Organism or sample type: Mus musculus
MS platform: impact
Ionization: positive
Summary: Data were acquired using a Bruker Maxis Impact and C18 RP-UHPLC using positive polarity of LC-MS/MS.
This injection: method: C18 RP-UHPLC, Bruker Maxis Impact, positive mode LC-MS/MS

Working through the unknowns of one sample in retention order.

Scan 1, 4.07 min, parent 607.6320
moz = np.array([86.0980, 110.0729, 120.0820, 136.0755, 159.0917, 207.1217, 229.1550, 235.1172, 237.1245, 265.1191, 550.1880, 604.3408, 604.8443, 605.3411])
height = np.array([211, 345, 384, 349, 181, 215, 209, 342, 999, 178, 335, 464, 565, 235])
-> By mass alone: 159.0917 C10H11N2+.

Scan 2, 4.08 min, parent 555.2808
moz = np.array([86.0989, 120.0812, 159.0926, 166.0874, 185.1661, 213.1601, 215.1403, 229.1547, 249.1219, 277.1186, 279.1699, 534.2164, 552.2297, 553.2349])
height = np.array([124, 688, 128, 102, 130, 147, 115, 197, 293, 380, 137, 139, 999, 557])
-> By mass alone: 159.0926 C10H11N2+.

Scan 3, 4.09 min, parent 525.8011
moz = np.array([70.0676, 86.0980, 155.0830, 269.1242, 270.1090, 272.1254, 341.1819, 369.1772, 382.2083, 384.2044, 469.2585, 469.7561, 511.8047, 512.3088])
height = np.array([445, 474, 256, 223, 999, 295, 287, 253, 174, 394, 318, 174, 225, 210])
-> No annotation.

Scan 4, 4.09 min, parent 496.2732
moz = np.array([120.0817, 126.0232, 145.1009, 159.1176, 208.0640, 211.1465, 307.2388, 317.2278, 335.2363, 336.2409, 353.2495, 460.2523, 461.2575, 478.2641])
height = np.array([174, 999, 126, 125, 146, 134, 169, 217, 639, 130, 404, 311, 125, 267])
assignment = ["", "C2H8NO3S+", "C11H13+", "C12H15+", "C7H14NO4S+", "", "", "C24H29+", "C24H31O+", "", "C24H33O2+", "C26H38NO4S+ (loss of 2 H2O)", "", "C26H40NO5S+ (loss of H2O)"]
-> C26H42NO6S+; most likely C26H41NO6S as [M+H]+. No structure assigned. Class: Steroids and steroid derivatives.

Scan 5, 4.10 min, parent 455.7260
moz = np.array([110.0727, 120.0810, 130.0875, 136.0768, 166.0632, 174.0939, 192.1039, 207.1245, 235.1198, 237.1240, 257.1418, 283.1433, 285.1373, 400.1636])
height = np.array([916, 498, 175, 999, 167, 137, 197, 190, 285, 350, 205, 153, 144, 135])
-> By mass alone: 130.0875 C6H12NO2+.

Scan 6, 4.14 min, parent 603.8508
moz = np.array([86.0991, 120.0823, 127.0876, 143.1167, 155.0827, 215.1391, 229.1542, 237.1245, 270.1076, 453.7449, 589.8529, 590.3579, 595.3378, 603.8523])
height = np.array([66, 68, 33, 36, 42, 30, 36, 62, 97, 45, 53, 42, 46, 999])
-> By mass alone: 127.0876 C6H11N2O+.

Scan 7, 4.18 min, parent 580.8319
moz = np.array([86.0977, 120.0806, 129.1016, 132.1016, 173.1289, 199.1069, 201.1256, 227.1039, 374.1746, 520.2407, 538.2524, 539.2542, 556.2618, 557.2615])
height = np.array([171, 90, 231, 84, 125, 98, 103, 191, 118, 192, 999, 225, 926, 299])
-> By mass alone: 86.0977 C5H12N+.

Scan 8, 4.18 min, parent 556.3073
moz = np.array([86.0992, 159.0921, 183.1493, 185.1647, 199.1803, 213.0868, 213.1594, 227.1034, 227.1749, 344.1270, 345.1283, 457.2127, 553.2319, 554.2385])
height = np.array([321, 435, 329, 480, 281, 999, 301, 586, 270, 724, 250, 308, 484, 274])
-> By mass alone: 159.0921 C10H11N2+.
